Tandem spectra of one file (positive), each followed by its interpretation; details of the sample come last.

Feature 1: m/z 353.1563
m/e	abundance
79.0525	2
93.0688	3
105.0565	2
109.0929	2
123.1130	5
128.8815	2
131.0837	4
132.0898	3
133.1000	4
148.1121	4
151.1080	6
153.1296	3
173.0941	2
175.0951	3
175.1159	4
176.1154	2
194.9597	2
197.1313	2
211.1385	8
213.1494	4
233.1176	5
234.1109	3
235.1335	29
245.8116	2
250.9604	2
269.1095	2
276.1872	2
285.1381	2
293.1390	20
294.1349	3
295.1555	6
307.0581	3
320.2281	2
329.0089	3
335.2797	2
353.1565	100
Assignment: Ion formula probably C16H26NaO7+. A better scan would help confirm this. tR 4.3 min.

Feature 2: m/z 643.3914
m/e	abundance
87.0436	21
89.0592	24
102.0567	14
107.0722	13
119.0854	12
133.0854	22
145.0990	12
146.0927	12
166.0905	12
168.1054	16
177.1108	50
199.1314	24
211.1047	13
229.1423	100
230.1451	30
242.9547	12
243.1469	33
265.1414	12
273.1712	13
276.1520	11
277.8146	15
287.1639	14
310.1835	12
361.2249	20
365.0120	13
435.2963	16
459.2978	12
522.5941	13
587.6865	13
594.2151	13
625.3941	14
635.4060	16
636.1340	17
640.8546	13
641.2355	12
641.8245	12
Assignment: Ion formula probably C30H59O14+. A better scan would help confirm this. tR 4.2 min.

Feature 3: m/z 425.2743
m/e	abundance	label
79.0518	5
99.0413	5
111.1123	5
113.0651	6
113.9613	5
117.0715	5
121.0819	5
125.0948	5	C8H13O+
133.0881	9
143.1055	100	C8H15O2+
144.1094	8
175.0870	5
180.1253	6
181.0391	5
185.0210	4
187.1507	4
189.0796	4
201.1397	5
239.1975	6
242.1321	5
245.1074	4
260.1119	8
281.9775	5
289.1525	7
290.1942	6
292.8623	5
303.1591	5
314.1403	4
336.1841	5
352.1151	5
354.1101	5
375.2034	4
383.0844	5
394.0032	6
423.2017	6
423.2542	4
Assignment: Likely formula C20H40O9 ([M+H]+, ion C20H41O9+). A better scan would help confirm this. Estimated probability 0.75. tR 4.2 min.

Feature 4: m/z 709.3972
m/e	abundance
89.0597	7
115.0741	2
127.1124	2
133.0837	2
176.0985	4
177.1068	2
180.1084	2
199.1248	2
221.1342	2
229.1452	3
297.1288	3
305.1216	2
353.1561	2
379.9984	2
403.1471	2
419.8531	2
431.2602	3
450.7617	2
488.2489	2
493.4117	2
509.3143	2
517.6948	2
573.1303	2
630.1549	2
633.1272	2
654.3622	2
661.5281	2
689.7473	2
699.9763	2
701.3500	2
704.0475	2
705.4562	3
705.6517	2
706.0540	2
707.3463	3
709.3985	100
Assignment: Ion formula probably C32H62NaO15+. Another ion of the same compound would help confirm this. tR 4.2 min.

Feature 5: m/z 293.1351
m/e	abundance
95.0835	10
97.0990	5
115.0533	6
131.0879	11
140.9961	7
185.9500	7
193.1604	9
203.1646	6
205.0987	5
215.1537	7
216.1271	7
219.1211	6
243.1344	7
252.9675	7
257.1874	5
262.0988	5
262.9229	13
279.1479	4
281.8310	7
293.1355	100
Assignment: Ion formula probably C14H22NaO5+. A better scan would help confirm this. tR 4.2 min.

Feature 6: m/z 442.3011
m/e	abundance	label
82.0732	2
89.0594	4	C4H9O2+ from *CCOCCO
94.0699	2
102.0714	4
133.0856	5	C6H13O3+ from *CCOCCOCCO
135.0866	3
142.0798	3
143.1064	100	C8H15O2+ from *CCOC(=O)CCCCC
144.0845	4
144.1095	12
151.1151	3
175.0992	2
177.1164	4
180.1321	2
189.1118	4
193.0411	4
227.1936	2
237.0945	2
249.1117	3
252.1923	3
260.1560	3
261.1228	2
264.0421	2
291.1524	2
311.2039	3
321.1620	4
324.1647	2
352.2489	3
368.9699	2
418.1585	3
425.2733	33	C20H41O9+ (NH3 lost)
426.2822	9
439.9051	3
440.2015	4
440.7467	4
442.3018	20	C20H44NO9+ (precursor)
Assignment: Likely CCCCCC(=O)OCCOCCOCCOCCOCCOCCOCCO (C20H40O9, [M+NH4]+). Likely class: Fatty Acyls. Estimated probability 0.71. tR 4.2 min.
Ranked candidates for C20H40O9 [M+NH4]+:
CCCCCC(=O)OCCOCCOCCOCCOCCOCCOCCO, p=0.71
not listed, p=0.29

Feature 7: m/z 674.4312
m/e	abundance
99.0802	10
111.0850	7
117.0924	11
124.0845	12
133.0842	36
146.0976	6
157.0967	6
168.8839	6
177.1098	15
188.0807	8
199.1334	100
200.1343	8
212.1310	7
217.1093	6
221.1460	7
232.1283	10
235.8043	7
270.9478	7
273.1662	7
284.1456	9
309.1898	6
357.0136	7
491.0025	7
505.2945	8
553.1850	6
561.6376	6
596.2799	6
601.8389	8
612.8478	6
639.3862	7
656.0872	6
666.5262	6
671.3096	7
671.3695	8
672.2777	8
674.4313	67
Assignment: Ion formula probably C31H64NO14+. A better scan would help confirm this. tR 4.2 min.

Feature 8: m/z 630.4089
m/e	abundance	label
80.0521	8
87.0442	20	C4H7O2+
89.0591	29	C4H9O2+
90.0630	8
124.0847	8
131.0674	10
133.0852	58	C6H13O3+
144.0781	8
147.0634	8
154.0988	8
157.8857	10
164.0962	9
168.1033	13
177.1110	38	C8H17O4+
190.1163	9
199.1033	12
199.1327	100	C11H19O3+
200.1353	10
221.1336	11
232.1373	9
233.1150	8
285.1777	8
296.1427	10	C22H18N+
298.1697	9
315.9126	8
318.1056	8
320.1930	8
324.1827	10
367.8798	8
483.2997	13
489.2494	10
564.9428	8
579.3312	11
613.0717	12
626.5449	11
630.4050	72	C29H60NO13+ (precursor)
Assignment: Ion formula probably C29H60NO13+. A better scan would help confirm this. Estimated probability 0.74. tR 4.2 min.

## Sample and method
Organism or sample type: Homo sapiens
MS platform: maXis impact HD
Study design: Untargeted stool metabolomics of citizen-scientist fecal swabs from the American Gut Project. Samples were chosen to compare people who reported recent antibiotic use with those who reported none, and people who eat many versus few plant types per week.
Extract: 90% ethanol-water
Material: stool (fecal swab)
Method: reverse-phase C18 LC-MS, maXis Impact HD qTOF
Data set: American Gut Phase 1 - Metabolomics
Keywords: human, stool, fecal, metabolome
